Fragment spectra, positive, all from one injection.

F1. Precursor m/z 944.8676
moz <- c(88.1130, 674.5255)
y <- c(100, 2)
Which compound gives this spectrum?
Best ion formula, uncertain: C60H114NO6+. Class: Glycerolipids. RT = 17.0 min Collision energy 25.

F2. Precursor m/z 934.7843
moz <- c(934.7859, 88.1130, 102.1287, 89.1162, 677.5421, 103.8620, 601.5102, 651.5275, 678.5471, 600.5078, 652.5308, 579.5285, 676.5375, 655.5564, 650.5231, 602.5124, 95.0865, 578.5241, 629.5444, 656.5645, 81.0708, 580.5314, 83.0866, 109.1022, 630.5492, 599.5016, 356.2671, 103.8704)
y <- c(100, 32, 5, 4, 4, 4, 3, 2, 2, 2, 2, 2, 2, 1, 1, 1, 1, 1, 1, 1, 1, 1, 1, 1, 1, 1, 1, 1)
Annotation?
Best ion formula, uncertain: C58H105NNaO6+. This ion alone may not settle the call. RT = 17.0 min Collision energy 25.
Peak assignments: 934.7859: C58H105NNaO6+ (precursor) | 678.5471: C42H73NNaO4+ | 677.5421: C42H72NNaO4+• | 652.5308: C40H71NNaO4+ | 102.1287: C6H16N+ | 88.1130: C5H14N+

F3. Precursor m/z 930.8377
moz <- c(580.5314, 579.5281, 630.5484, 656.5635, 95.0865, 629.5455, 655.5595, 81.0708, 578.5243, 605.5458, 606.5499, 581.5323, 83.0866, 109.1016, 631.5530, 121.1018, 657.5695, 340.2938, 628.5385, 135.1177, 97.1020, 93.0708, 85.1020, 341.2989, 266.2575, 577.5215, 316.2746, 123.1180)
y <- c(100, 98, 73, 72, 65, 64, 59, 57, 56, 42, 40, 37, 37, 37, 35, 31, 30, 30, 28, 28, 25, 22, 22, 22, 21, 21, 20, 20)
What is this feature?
Fragments with one fitting formula: 135.1177 C10H15+, 123.1180 C9H15+, 121.1018 C9H13+, 109.1016 C8H13+, 97.1020 C7H13+, 95.0865 C7H11+, 93.0708 C7H9+, 85.1020 C6H13+, 83.0866 C6H11+, 81.0708 C6H9+. RT = 17.0 min Collision energy 25.

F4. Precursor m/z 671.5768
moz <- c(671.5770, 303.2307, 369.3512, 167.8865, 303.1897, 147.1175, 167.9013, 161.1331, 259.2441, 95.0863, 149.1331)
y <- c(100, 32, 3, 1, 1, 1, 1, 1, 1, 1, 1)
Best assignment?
A weak lead: CE 18:2, C45H76O2, [M+Na]+. RT = 17.0 min Collision energy 25.

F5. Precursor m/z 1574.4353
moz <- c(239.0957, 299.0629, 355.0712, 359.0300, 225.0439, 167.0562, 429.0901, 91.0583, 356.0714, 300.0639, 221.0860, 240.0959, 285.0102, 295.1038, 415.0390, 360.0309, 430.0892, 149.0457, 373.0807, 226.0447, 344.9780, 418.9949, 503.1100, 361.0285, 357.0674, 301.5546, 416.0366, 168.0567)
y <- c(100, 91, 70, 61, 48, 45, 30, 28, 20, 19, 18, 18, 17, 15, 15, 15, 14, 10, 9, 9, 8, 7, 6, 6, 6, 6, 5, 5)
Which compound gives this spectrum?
Likely siloxane background ion. RT = 16.9 min Collision energy 25.

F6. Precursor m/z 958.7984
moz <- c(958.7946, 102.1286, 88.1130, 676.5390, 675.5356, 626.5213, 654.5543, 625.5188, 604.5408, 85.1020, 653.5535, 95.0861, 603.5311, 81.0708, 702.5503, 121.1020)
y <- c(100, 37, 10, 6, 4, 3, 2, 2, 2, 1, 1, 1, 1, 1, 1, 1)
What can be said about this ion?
Composition C61H106NaO6+; not identified further. What was isolated is the M+1 isotope of that ion. The spectrum may be mixed. RT = 16.9 min Collision energy 25.

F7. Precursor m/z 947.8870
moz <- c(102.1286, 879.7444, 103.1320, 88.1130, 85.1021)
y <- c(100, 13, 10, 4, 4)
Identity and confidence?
Best ion formula, uncertain: C60H116NO6+. What was isolated is the M+1 isotope of that ion. The spectrum may be mixed. RT = 16.9 min Collision energy 25.

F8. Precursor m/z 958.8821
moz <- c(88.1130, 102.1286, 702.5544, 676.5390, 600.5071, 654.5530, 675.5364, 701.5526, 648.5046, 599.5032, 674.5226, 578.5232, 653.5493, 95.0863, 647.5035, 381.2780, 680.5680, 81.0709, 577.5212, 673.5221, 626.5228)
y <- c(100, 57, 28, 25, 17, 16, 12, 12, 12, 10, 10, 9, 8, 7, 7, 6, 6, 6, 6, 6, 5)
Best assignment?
Best ion formula, uncertain: C61H116NO6+. A better scan would help confirm this. The spectrum may be mixed. RT = 17.0 min Collision energy 25.
Peak assignments: 95.0863: C7H11+ | 81.0709: C6H9+

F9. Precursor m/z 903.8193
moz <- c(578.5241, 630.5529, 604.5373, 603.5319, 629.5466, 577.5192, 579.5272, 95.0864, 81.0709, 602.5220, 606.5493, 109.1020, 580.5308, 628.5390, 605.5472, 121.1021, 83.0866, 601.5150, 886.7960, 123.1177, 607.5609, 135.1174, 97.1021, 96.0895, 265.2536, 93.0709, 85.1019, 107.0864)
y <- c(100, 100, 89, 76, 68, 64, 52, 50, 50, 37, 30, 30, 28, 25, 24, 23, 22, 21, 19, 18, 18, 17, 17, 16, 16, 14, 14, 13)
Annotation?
Best ion formula, uncertain: C56H107N2O6+. This ion alone may not settle the call. RT = 16.9 min Collision energy 25.
Peak assignments: 886.7960: C56H104NO6+ loss of NH3 | 630.5529: C40H72NO4+ | 606.5493: C38H72NO4+ | 604.5373: C38H70NO4+ | 577.5192: C32H69N2O6+ | 135.1174: C10H15+ | 123.1177: C9H15+ | 121.1021: C9H13+ | 109.1020: C8H13+ | 107.0864: C8H11+ | 97.1021: C7H13+ | 95.0864: C7H11+ | 93.0709: C7H9+ | 85.1019: C6H13+ | 83.0866: C6H11+ | 81.0709: C6H9+

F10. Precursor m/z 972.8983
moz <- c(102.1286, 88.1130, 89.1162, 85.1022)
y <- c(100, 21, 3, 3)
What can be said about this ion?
Best ion formula, uncertain: C62H118NO6+. Class: Glycerolipids. RT = 17.0 min Collision energy 25.

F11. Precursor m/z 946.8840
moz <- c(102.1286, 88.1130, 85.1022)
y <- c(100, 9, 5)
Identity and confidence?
Best ion formula, uncertain: C60H116NO6+. RT = 17.0 min Collision energy 25.
Peak assignments: 85.1022: C6H13+

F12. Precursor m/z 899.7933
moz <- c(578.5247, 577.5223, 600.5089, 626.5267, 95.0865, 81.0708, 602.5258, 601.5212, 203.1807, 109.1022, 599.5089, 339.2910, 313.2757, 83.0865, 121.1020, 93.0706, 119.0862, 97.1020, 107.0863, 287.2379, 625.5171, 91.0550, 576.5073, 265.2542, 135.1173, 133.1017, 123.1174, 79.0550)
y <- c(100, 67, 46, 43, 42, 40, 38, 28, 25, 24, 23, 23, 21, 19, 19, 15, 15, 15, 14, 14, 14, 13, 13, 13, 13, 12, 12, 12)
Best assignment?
Composition C57H104NO6+; not identified further. Class: Glycerolipids. What was isolated is the M+1 isotope of that ion. RT = 16.9 min Collision energy 25.

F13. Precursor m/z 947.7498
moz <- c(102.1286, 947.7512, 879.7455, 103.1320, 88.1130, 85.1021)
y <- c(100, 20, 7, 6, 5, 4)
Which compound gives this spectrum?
Composition C59H104KO6+; not identified further. This ion alone may not settle the call. Much of the strong signal is not assigned to this ion. RT = 16.9 min Collision energy 25.

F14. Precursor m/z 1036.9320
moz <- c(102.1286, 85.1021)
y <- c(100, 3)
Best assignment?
Best ion formula, uncertain: C67H122NO6+. A better scan would help confirm this. RT = 17.0 min Collision energy 25.

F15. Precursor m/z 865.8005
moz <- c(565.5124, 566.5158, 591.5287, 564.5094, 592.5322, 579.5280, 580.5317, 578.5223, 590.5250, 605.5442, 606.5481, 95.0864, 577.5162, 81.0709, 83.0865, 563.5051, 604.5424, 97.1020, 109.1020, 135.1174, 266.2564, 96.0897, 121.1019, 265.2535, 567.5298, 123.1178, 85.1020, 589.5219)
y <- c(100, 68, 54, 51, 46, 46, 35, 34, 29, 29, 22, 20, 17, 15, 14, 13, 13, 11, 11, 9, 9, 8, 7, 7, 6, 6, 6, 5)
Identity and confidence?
Composition C56H106NaO4+; not identified further. This ion alone may not settle the call. RT = 16.9 min Collision energy 25.

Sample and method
Species: Mus musculus
Mass spectrometer: Thermo Q Exactive Plus Orbitrap
Study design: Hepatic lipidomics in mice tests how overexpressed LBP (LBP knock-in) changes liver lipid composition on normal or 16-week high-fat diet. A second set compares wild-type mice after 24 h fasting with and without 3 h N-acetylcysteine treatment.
Sample metadata: genotype: wild type; treatment: high-fat diet; method: positive mode, reversed phase C18; material: liver; time: 16 weeks
Dataset: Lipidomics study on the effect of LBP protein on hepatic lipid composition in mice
